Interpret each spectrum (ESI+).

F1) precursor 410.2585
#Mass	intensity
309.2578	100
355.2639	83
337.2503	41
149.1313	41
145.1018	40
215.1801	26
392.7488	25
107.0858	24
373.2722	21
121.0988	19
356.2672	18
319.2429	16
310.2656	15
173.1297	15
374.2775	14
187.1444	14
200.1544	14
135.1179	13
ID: Fragments with one fitting formula: 107.0858 C8H11+. Retention time: 5.8 min.

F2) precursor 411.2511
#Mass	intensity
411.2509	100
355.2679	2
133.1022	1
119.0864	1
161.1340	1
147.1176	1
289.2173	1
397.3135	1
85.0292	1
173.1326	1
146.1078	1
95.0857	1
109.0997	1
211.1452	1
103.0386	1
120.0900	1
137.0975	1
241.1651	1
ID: Ion formula probably C24H36NaO4+. Retention time: 5.8 min.
Assigned peaks: 411.2509: C24H36NaO4+ precursor; 289.2173: C19H29O2+; 173.1326: C13H17+; 147.1176: C11H15+; 133.1022: C10H13+; 119.0864: C9H11+; 103.0386: C4H7O3+; 95.0857: C7H11+; 85.0292: C4H5O2+

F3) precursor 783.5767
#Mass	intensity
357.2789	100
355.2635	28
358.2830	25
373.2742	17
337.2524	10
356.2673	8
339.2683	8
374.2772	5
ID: Tentatively CC(CCC(=O)O)C1CCC2C3C(O)CC4CC(OC(=O)CCC(C)C5CCC6C7C(O)CC8CC(O)CCC8(C)C7CC(O)C56C)CCC4(C)C3CCC12C or a related isomer (C48H78O8, [M+H]+). Retention time: 6.1 min.
Possible structures for C48H78O8 [M+H]+ (probability): CC(CCC(=O)O)C1CCC2C3C(O)CC4CC(OC(=O)CCC(C)C5CCC6C7C(O)CC8CC(O)CCC8(C)C7CC(O)C56C)CCC4(C)C3CCC12C, p=0.38; CC(CCC(=O)OC1CCC2(C)C(C1)CC(O)C1C2CC(O)C2(C)C(C(C)CCC(=O)O)CCC12)C1CCC2C3CCC4CC(O)CCC4(C)C3CC(O)C12C, p=0.10; CC(CCC(=O)OC1CCC2(C)C(C1)CC(O)C1C2CC(O)C2(C)C(C(C)CCC(=O)O)CCC12)C1CCC2C3C(O)CC4CC(O)CCC4(C)C3CCC12C, p=0.07; something else, p=0.45
Assigned peaks: 373.2742: C24H37O3+; 357.2789: C24H37O2+; 355.2635: C24H35O2+; 339.2683: C24H35O+; 337.2524: C24H33O+

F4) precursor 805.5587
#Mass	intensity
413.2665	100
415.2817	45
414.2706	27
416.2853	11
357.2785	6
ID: Tentatively CC(CCC(=O)O)C1CCC2C3C(O)CC4CC(OC(=O)CCC(C)C5CCC6C7C(O)CC8CC(O)CCC8(C)C7CC(O)C56C)CCC4(C)C3CCC12C or a related isomer (C48H78O8, [M+Na]+). This ion alone may not settle the call. Retention time: 6.1 min.
Assigned peaks: 415.2817: C24H40NaO4+; 413.2665: C24H38NaO4+; 357.2785: C24H37O2+

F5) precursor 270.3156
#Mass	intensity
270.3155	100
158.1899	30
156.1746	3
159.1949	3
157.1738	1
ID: Likely Dimethyldioctylammonium, CCCCCCCC[N+](C)(C)CCCCCCCC (C18H40N, [M]+). Likely class: Organonitrogen compounds. Retention time: 6.2 min.
Possible structures for C18H40N [M]+ (probability): Dimethyldioctylammonium, CCCCCCCC[N+](C)(C)CCCCCCCC, p=0.83; something else, p=0.17
Assigned peaks: 270.3155: C18H40N+ precursor; 158.1899: C10H24N+; 156.1746: C10H22N+

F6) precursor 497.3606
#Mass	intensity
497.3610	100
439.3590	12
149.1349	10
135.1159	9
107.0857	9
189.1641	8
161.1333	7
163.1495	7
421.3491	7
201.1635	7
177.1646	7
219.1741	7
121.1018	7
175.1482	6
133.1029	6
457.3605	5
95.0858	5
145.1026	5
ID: Ion formula probably C30H50NaO4+. This scan alone may not settle the call. Retention time: 6.5 min.
Assigned peaks: 497.3610: C30H50NaO4+ precursor; 219.1741: C15H23O+; 201.1635: C15H21+; 189.1641: C14H21+; 177.1646: C13H21+; 175.1482: C13H19+; 161.1333: C12H17+; 135.1159: C10H15+; 121.1018: C9H13+; 107.0857: C8H11+; 95.0858: C7H11+

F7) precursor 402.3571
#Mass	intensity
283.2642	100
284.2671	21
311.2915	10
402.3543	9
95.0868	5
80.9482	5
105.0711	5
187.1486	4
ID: Composition C23H48NO4+; not identified further. This scan alone may not settle the call. Retention time: 6.8 min.
Assigned peaks: 402.3543: C23H48NO4+ precursor; 283.2642: C18H35O2+; 187.1486: C14H19+

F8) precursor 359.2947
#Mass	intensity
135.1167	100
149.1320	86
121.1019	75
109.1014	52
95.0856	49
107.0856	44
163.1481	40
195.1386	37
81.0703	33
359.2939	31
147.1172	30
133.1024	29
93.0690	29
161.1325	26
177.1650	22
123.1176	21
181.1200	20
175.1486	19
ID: [M+H-H2O]+ of C24H40O3; best candidate, uncertain: Lithocholic acid, CC(CCC(=O)O)C1CCC2C3CCC4CC(O)CCC4(C)C3CCC12C. Likely class: Steroids and steroid derivatives. Retention time: 7.0 min.
Possible structures for C24H40O3 [M+H-H2O]+ (probability): Lithocholic acid, CC(CCC(=O)O)C1CCC2C3CCC4CC(O)CCC4(C)C3CCC12C, p=0.60; CC(CCC(=O)O)C1CCC2C3CCC4CCCC(O)C4(C)C3CCC12C, p=0.04; 7alpha-Hydroxy-5beta-cholan-24-oic Acid, CC(CCC(=O)O)C1CCC2C3C(O)CC4CCCCC4(C)C3CCC12C, p=0.03; something else, p=0.33
Assigned peaks: 359.2939: C24H39O2+ precursor; 195.1386: C12H19O2+; 175.1486: C13H19+; 163.1481: C12H19+; 161.1325: C12H17+; 149.1320: C11H17+; 147.1172: C11H15+; 135.1167: C10H15+; 123.1176: C9H15+; 121.1019: C9H13+; 109.1014: C8H13+; 107.0856: C8H11+; 95.0856: C7H11+; 93.0690: C7H9+; 81.0703: C6H9+

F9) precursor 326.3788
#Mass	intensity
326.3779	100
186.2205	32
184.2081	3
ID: Composition C22H48N+; not identified further. This scan alone may not settle the call. Retention time: 7.3 min.

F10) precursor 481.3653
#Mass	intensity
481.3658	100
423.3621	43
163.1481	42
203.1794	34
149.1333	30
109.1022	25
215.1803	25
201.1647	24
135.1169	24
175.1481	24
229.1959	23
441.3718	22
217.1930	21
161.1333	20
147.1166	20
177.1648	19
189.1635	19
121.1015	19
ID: Ion C30H50NaO3+, likely [M+Na]+ of C30H50O3; structure open. Retention time: 7.4 min.
Assigned peaks: 481.3658: C30H50NaO3+ precursor; 423.3621: C30H47O+; 229.1959: C17H25+; 215.1803: C16H23+; 203.1794: C15H23+; 201.1647: C15H21+; 189.1635: C14H21+; 177.1648: C13H21+; 175.1481: C13H19+; 163.1481: C12H19+; 161.1333: C12H17+; 149.1333: C11H17+; 147.1166: C11H15+; 135.1169: C10H15+; 121.1015: C9H13+; 109.1022: C8H13+

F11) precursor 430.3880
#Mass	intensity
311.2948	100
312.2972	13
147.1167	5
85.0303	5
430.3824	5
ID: Ion formula probably C25H52NO4+. Retention time: 7.5 min.
Possible structures for C25H52NO4 [M]+ (probability): bis(2-hydroxyethyl)-methyl-(2-octadecanoyloxyethyl)azanium, CCCCCCCCCCCCCCCCCC(=O)OCC[N+](C)(CCO)CCO, p=0.45; something else, p=0.55
Assigned peaks: 311.2948: C20H39O2+; 147.1167: C11H15+

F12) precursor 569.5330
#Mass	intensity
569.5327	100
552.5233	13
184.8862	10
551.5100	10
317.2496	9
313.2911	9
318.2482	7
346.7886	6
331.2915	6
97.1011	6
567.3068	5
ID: Reads as inorganic or metal-containing ion. This scan alone may not settle the call. Retention time: 8.5 min.

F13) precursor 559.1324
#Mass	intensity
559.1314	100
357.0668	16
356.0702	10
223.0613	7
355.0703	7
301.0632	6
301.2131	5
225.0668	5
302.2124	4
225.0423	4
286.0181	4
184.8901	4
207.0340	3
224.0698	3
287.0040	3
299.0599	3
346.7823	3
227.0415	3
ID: Reads as siloxane background ion. This scan alone may not settle the call. Retention time: 8.5 min.

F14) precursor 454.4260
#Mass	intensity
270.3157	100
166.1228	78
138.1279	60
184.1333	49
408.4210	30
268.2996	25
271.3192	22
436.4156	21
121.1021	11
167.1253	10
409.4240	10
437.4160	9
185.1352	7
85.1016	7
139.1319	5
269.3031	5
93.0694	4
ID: Tentatively 10-(octadecylamino)-10-oxodecanoic acid, CCCCCCCCCCCCCCCCCCNC(=O)CCCCCCCCC(=O)O or a related isomer (C28H55NO3, [M+H]+). Retention time: 9.2 min.
Possible structures for C28H55NO3 [M+H]+ (probability): 10-(octadecylamino)-10-oxodecanoic acid, CCCCCCCCCCCCCCCCCCNC(=O)CCCCCCCCC(=O)O, p=0.69; something else, p=0.31
Assigned peaks: 436.4156: C28H54NO2+; 408.4210: C27H54NO+; 270.3157: C18H40N+; 268.2996: C18H38N+; 184.1333: C10H18NO2+; 166.1228: C10H16NO+; 138.1279: C9H16N+; 121.1021: C9H13+; 93.0694: C7H9+; 85.1016: C6H13+

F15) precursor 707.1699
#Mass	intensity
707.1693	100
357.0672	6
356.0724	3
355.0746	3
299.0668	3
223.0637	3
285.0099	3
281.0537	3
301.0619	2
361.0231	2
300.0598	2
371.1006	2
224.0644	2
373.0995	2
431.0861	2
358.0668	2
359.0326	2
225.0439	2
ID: Reads as siloxane background ion. This scan alone may not settle the call. Retention time: 9.5 min.

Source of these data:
Organism: Acinonyx jubatus
Acquired on: maXis
Preparation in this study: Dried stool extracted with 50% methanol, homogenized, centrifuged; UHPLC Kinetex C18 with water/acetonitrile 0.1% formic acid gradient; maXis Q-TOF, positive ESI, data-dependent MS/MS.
Health: healthy
Material: feces
Project: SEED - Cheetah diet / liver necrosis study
